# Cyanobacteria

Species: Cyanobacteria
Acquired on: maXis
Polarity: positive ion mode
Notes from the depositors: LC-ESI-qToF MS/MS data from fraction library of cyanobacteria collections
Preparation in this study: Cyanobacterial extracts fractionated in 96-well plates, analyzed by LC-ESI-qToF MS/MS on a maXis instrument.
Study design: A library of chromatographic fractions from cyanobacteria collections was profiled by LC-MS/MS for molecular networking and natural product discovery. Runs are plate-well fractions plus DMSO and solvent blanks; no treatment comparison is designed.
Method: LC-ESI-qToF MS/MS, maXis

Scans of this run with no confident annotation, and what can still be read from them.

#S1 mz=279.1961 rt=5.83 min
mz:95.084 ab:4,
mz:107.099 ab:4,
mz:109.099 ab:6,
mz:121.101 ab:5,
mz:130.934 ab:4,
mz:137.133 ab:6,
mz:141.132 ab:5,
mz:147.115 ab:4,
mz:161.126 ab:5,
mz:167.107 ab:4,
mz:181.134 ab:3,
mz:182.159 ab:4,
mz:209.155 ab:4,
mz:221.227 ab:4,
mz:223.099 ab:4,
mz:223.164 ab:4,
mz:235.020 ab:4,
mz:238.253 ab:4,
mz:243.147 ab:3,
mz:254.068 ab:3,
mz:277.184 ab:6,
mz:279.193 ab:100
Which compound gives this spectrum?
Ion formula probably C17H27O3+.

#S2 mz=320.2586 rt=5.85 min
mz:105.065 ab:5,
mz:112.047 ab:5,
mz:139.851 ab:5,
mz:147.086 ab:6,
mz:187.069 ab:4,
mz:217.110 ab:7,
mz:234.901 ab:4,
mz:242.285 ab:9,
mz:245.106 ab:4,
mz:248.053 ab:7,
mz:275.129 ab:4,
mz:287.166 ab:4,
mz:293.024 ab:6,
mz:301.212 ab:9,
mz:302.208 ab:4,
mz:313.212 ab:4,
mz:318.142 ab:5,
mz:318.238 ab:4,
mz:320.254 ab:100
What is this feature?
Ion formula probably C20H34NO2+. A better scan would help confirm this.

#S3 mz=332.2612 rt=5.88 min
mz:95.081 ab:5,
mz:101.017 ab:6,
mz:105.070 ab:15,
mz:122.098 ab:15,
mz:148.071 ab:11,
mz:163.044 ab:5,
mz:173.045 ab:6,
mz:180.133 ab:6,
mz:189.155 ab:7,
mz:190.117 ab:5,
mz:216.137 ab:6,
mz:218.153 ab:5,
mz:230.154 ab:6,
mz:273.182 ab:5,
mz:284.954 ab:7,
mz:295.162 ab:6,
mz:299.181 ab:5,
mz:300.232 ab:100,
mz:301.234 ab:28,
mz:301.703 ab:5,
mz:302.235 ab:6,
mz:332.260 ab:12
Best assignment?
Ion formula probably C21H34NO2+.
Assigned peaks: 105.070: C8H9+ | 122.098: C8H12N+ | 216.137: C14H18NO+ | 218.153: C14H20NO+ | 230.154: C15H20NO+ | 273.182: C18H25O2+ (loss of C3H9N) | 300.232: C20H30NO+ (loss of CH4O) | 332.260: C21H34NO2+ (precursor)

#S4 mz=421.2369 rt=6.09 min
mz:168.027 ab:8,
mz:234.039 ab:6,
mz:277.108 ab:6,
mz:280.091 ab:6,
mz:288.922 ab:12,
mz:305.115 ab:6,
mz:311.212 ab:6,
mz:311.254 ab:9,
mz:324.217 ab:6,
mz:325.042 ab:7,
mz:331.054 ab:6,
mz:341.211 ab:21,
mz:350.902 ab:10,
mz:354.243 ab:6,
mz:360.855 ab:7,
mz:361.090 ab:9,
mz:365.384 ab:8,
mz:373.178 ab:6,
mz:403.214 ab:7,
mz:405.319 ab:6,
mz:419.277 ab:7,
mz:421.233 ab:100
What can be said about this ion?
Ion formula probably C18H39NaO7P+. A better scan would help confirm this.

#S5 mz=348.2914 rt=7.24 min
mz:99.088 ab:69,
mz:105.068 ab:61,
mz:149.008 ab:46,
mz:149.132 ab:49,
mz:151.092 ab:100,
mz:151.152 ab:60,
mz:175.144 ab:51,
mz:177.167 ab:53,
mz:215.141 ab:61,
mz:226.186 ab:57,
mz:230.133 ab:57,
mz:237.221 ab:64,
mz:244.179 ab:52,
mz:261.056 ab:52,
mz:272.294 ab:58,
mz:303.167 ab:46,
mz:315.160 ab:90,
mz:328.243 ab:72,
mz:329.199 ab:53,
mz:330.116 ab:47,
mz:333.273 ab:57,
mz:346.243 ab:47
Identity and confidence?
Ion formula probably C20H39NNaO2+. Another ion of the same compound would help confirm this. Some main peaks are unassigned, so the spectrum may be mixed.

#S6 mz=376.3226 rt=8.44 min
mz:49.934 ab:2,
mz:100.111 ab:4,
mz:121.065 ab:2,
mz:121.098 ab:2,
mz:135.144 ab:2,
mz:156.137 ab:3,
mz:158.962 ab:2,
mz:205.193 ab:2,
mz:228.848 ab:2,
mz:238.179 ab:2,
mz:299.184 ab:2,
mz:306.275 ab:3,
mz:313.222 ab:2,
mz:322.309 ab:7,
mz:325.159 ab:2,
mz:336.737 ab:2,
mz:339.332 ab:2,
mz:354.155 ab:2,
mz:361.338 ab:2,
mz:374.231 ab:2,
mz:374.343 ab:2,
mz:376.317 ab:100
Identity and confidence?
Ion formula probably C24H42NO2+. A better scan would help confirm this.

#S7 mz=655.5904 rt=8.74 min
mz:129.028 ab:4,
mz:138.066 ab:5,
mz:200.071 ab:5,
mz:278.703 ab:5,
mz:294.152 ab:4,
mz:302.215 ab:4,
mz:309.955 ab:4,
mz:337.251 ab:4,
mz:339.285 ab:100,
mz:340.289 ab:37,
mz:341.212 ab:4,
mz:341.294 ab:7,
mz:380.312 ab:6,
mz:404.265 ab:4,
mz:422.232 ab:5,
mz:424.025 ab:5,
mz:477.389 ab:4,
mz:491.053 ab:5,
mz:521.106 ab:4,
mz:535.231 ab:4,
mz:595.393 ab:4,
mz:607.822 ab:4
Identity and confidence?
Ion formula probably C38H80NaO6+. A better scan would help confirm this.

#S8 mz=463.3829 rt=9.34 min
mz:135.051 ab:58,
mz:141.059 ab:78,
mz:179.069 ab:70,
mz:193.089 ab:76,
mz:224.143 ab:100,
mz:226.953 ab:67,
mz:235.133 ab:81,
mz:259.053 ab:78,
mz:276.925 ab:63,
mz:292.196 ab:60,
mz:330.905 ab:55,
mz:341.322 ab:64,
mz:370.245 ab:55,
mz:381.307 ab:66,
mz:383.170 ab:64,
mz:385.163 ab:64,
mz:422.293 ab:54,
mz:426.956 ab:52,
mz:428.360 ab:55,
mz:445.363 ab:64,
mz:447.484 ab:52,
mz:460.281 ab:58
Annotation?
Ion formula probably C29H51O4+. A better scan would help confirm this. Some main peaks are unassigned, so the spectrum may be mixed.
